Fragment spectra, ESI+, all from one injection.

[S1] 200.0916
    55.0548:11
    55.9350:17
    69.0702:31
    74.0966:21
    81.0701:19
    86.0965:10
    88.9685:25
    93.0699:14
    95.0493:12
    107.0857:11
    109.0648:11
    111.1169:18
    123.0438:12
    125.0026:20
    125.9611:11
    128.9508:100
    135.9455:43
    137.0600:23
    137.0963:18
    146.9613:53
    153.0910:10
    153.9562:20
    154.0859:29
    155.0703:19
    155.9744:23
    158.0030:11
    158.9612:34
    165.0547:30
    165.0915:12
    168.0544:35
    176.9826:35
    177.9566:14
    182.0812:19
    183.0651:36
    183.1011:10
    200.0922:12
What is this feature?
Ion formula probably C9H14NO4+. Much of the strong signal is not assigned to this ion. RT 1.0 min.

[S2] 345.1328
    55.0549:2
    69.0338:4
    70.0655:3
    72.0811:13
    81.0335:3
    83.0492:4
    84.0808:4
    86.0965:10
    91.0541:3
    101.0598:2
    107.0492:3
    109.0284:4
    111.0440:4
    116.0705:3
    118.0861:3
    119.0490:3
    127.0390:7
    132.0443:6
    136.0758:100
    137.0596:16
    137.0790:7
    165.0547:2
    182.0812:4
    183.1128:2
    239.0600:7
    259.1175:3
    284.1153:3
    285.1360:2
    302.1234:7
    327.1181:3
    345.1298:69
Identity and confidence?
Small ions: 86.0965 C5H12N+, 72.0811 C4H10N+. RT 1.1 min.

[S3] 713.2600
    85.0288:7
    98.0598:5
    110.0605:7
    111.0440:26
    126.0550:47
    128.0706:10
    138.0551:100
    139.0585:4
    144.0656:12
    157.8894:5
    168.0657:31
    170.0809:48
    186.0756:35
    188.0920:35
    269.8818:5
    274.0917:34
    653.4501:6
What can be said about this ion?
Ion formula probably C28H45N2O19+. Class: Organooxygen compounds. Confidence 0.77. RT 1.0 min.
Peak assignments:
  274.0917 C11H16NO7+
  188.0920 C8H14NO4+
  186.0756 C8H12NO4+
  170.0809 C8H12NO3+
  168.0657 C8H10NO3+
  144.0656 C6H10NO3+
  138.0551 C7H8NO2+
  128.0706 C6H10NO2+
  126.0550 C6H8NO2+
  111.0440 C6H7O2+
  110.0605 C6H8NO+
  98.0598 C5H8NO+
  85.0288 C4H5O2+

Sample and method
Organism: Rattus norvegicus
Mass spectrometer: Q Exactive
Material: feces
Dataset: ONR RatStudy
Accession: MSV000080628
